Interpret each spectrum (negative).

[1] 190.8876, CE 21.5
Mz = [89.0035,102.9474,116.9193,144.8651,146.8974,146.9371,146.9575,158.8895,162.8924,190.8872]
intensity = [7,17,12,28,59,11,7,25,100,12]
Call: Likely inorganic or metal-containing ion. The spectrum may be mixed. RT 24.2 min.

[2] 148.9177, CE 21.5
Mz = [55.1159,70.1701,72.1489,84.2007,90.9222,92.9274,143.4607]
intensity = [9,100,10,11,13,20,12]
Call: Likely inorganic or metal-containing ion. This scan alone may not settle the call. RT 24.1 min.

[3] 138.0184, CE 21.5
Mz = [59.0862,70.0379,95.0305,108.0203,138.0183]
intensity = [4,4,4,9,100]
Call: Likely inorganic or metal-containing ion. This scan alone may not settle the call. RT 24.2 min.

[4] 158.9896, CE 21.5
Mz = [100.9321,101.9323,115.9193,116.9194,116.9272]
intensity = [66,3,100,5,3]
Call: Likely inorganic or metal-containing ion. The spectrum may be mixed. RT 24.2 min.

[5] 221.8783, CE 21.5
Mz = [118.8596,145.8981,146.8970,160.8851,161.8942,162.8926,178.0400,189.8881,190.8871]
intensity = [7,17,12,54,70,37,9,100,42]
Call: Likely inorganic or metal-containing ion. RT 24.1 min.

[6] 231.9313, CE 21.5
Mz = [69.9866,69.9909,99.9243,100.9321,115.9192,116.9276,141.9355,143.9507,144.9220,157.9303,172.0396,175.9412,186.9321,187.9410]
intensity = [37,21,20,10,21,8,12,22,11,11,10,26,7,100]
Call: Likely inorganic or metal-containing ion. RT 24.2 min.

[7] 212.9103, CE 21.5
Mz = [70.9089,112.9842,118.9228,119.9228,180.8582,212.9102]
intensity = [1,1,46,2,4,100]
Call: Likely inorganic or metal-containing ion. RT 24.1 min.

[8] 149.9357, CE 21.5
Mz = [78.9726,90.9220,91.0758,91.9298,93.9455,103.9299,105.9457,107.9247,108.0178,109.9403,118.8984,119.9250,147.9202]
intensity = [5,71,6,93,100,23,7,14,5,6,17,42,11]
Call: Likely inorganic or metal-containing ion. RT 24.1 min.

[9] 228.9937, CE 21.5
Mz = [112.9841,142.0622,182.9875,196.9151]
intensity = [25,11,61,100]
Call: Ion formula probably C4H3F6O4-. Another ion of the same compound would help confirm this. The spectrum may be mixed. RT 24.2 min.

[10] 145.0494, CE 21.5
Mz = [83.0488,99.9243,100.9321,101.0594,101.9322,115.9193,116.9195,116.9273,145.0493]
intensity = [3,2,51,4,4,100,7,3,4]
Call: Likely inorganic or metal-containing ion. The spectrum may be mixed. RT 24.2 min.

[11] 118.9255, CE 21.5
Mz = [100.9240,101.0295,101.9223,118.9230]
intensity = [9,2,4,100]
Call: Likely inorganic or metal-containing ion. This scan alone may not settle the call. The spectrum may be mixed. RT 24.2 min.

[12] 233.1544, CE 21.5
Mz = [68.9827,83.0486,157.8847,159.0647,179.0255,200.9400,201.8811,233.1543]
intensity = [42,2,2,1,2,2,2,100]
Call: Likely inorganic or metal-containing ion. This scan alone may not settle the call. RT 24.2 min.

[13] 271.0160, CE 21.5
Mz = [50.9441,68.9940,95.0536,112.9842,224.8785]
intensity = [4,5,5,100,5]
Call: Likely inorganic or metal-containing ion. RT 24.1 min.

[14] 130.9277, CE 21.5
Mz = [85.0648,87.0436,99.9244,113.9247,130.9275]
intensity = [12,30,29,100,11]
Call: Likely inorganic or metal-containing ion. RT 24.2 min.

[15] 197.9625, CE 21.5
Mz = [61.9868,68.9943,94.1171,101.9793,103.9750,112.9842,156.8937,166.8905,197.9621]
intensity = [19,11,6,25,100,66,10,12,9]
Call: Likely inorganic or metal-containing ion. RT 24.1 min.

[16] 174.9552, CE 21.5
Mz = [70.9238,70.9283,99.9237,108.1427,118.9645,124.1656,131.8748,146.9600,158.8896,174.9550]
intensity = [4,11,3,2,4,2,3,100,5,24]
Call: Likely inorganic or metal-containing ion. RT 24.2 min.

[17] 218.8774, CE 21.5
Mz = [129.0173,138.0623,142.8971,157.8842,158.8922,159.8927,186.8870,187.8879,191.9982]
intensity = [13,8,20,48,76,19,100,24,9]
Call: Likely inorganic or metal-containing ion. RT 24.2 min.

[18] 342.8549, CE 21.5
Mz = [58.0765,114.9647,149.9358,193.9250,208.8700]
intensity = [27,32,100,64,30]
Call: Likely inorganic or metal-containing ion. RT 24.2 min.

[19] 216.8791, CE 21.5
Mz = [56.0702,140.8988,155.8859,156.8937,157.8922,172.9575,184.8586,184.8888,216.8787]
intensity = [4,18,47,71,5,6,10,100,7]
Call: Likely inorganic or metal-containing ion. RT 24.2 min.

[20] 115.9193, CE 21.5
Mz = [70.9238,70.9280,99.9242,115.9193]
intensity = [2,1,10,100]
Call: Likely inorganic or metal-containing ion. This scan alone may not settle the call. RT 24.2 min.

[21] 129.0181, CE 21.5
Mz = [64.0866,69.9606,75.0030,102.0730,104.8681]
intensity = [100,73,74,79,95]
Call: Likely inorganic or metal-containing ion. This scan alone may not settle the call. The spectrum may be mixed. RT 24.2 min.

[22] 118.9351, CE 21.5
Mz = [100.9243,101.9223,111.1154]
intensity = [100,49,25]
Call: Likely inorganic or metal-containing ion. This scan alone may not settle the call. The spectrum may be mixed. RT 24.2 min.

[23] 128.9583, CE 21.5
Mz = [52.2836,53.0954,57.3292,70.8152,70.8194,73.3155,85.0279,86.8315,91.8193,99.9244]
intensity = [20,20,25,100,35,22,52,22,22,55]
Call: Likely inorganic or metal-containing ion. This scan alone may not settle the call. The spectrum may be mixed. RT 24.2 min.

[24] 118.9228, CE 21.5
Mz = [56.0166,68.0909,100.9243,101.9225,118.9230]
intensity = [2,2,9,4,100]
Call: Likely inorganic or metal-containing ion. The spectrum may be mixed. RT 24.2 min.

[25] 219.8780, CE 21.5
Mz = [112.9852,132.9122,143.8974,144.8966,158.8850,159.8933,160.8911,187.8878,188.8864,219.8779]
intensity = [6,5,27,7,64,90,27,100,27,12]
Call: Likely inorganic or metal-containing ion. RT 24.1 min.

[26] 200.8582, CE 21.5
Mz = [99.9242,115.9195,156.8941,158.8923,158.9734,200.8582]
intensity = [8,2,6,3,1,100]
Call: Likely inorganic or metal-containing ion. RT 24.2 min.

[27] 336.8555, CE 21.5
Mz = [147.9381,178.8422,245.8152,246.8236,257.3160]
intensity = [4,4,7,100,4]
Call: Likely inorganic or metal-containing ion. RT 24.2 min.

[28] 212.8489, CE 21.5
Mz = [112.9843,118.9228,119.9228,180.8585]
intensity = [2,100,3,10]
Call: Likely inorganic or metal-containing ion. The spectrum may be mixed. RT 24.1 min.

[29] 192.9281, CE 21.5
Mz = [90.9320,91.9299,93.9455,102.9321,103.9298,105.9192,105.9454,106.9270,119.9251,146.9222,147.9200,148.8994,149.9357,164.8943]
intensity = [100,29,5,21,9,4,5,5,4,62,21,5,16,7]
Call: Likely inorganic or metal-containing ion. RT 24.2 min.

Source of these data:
Sample origin: Solanum lycopersicum
Instrument: Thermo Q Exactive Plus Orbitrap
Run details: material: roots; treatment: hypoxia (48 h waterlogging); extract: isopropanol/chloroform/methanol lipid extraction; method: C30 reversed phase, negative mode; strain: Moneymaker; chromatography: Reversed phase; Thermo Accucore C30 (150 x 2.1mm,2.6um)
Study: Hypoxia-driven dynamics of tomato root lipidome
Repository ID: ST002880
